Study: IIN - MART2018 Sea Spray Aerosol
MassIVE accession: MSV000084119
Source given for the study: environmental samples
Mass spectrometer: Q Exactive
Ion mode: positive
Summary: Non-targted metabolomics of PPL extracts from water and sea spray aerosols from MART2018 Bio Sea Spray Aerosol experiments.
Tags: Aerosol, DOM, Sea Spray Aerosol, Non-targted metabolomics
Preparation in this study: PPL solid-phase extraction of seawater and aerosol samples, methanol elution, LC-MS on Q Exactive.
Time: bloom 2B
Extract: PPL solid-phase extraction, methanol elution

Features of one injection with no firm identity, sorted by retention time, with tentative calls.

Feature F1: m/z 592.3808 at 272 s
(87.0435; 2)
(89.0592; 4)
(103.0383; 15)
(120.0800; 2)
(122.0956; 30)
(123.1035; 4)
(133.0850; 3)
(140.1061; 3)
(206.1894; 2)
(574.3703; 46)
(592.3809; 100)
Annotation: [M+H]+ of C33H53NO8; a weak lead is Edpetiline, CC1CCC2N(C1)CC1C3CC4C(CC(=O)C5CC(OC6OC(CO)C(O)C(O)C6O)CCC54C)C3CCC1C2(C)O or something close to it.
Annotated peaks: m/z 592.3809 precursor; m/z 574.3703 C33H52NO7+ (H2O lost); m/z 206.1894 C14H24N+; m/z 140.1061 C8H14NO+; m/z 122.0956 C8H12N+; m/z 120.0800 C8H10N+; m/z 103.0383 C4H7O3+; m/z 87.0435 C4H7O2+
Possible structures for C33H53NO8 [M+H]+ (probability): Edpetiline, CC1CCC2N(C1)CC1C3CC4C(CC(=O)C5CC(OC6OC(CO)C(O)C(O)C6O)CCC54C)C3CCC1C2(C)O, p=0.36; CC1CCC2(C)N(C1)CC1C3CC4C(CC(=O)C5CC(OC6OC(O)C(O)C(O)C6O)CCC54C)C3CCC1C2(C)O, p=0.07; none of these, p=0.57

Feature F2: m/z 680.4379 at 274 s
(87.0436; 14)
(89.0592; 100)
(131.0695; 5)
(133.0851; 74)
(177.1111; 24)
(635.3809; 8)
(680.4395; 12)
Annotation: C30H66NO15+; most likely C30H62O15 as [M+NH4]+. No structure assigned. Likely class: Organooxygen compounds.
Annotated peaks: m/z 680.4395 precursor; m/z 635.3809 C28H59O15+ (C2H7N lost); m/z 177.1111 C8H17O4+; m/z 133.0851 C6H13O3+; m/z 131.0695 C6H11O3+; m/z 89.0592 C4H9O2+; m/z 87.0436 C4H7O2+
Possible structures for C30H62O15 [M+NH4]+ (probability): CCOCCOCCOCCOCCOCCOCCOCCOCCOCCOCCOCCOCCOCCOCCO, p=0.43; OCCOCCOCCOCCOCCOCCOCCCCOCCOCCOCCOCCOCCOCCOCCO, p=0.17; none of these, p=0.40

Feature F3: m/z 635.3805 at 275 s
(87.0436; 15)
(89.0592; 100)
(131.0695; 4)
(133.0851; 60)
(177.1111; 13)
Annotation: Likely HO-PEG14-OH, OCCOCCOCCOCCOCCOCCOCCOCCOCCOCCOCCOCCOCCOCCO (C28H58O15, [M+H]+).
Annotated peaks: m/z 177.1111 C8H17O4+; m/z 133.0851 C6H13O3+; m/z 131.0695 C6H11O3+; m/z 89.0592 C4H9O2+; m/z 87.0436 C4H7O2+
Possible structures for C28H58O15 [M+H]+ (probability): HO-PEG14-OH, OCCOCCOCCOCCOCCOCCOCCOCCOCCOCCOCCOCCOCCOCCO, p=0.83; none of these, p=0.17

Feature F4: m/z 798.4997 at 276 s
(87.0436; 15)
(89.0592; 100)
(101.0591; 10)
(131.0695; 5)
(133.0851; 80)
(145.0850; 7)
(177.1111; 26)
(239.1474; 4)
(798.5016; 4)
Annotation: Tentative composition C35H76NO18+.
Annotated peaks: m/z 798.5016 precursor; m/z 239.1474 C10H23O6+; m/z 177.1111 C8H17O4+; m/z 145.0850 C7H13O3+; m/z 133.0851 C6H13O3+; m/z 131.0695 C6H11O3+; m/z 101.0591 C5H9O2+; m/z 89.0592 C4H9O2+; m/z 87.0436 C4H7O2+
Possible structures for C35H72O18 [M+NH4]+ (probability): COCCOCCOCCOCCOCCOCCOCCOCCOCCOCCOCCOCCOCCOCCOCCOCCOCCO, p=0.17; OCCOCCOCCOCCOCCOCCOCCOCCOCCCOCCOCCOCCOCCOCCOCCOCCOCCO (in silico), p=0.04; none of these, p=0.79

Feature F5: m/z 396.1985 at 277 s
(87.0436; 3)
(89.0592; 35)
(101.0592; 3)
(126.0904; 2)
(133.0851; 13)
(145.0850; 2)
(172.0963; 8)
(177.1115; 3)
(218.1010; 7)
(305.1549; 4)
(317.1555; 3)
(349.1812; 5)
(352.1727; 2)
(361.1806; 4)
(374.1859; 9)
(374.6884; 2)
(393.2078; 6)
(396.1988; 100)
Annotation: Low-mass fragments fit 145.0850 C7H13O3+, 133.0851 C6H13O3+, 126.0904 C7H12NO+, 101.0592 C5H9O2+, 89.0592 C4H9O2+, 87.0436 C4H7O2+. Often a marker: 133.0851 (polyethylene glycol unit), 89.0592 (polyethylene glycol unit); isomers are possible. Ranked ion formulas (unconfirmed): C20H30NO7+ (score 0.29, explains 53%).

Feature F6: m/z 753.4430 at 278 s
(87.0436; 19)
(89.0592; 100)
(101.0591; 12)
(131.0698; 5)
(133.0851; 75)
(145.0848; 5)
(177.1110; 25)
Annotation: Tentative composition C33H69O18+.
Annotated peaks: m/z 177.1110 C8H17O4+; m/z 145.0848 C7H13O3+; m/z 133.0851 C6H13O3+; m/z 131.0698 C6H11O3+; m/z 101.0591 C5H9O2+; m/z 89.0592 C4H9O2+; m/z 87.0436 C4H7O2+

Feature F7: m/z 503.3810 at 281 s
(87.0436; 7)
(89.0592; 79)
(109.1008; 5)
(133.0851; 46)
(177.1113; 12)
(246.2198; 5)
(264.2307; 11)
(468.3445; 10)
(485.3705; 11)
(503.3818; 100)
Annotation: Tentative composition C30H51N2O4+.
Annotated peaks: m/z 503.3818 precursor; m/z 485.3705 C30H49N2O3+ (H2O lost); m/z 468.3445 C30H46NO3+ (H2O + NH3 lost); m/z 264.2307 C17H30NO+; m/z 246.2198 C17H28N+; m/z 109.1008 C8H13+; m/z 87.0436 C4H7O2+

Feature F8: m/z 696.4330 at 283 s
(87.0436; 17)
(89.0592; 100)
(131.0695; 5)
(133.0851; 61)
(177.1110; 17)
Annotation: Likely HO-PEG15-OH, OCCOCCOCCOCCOCCOCCOCCOCCOCCOCCOCCOCCOCCOCCOCCO (C30H62O16, [M+NH4]+).
Annotated peaks: m/z 177.1110 C8H17O4+; m/z 133.0851 C6H13O3+; m/z 131.0695 C6H11O3+; m/z 89.0592 C4H9O2+; m/z 87.0436 C4H7O2+
Possible structures for C30H62O16 [M+NH4]+ (probability): HO-PEG15-OH, OCCOCCOCCOCCOCCOCCOCCOCCOCCOCCOCCOCCOCCOCCOCCO, p=0.89; none of these, p=0.11
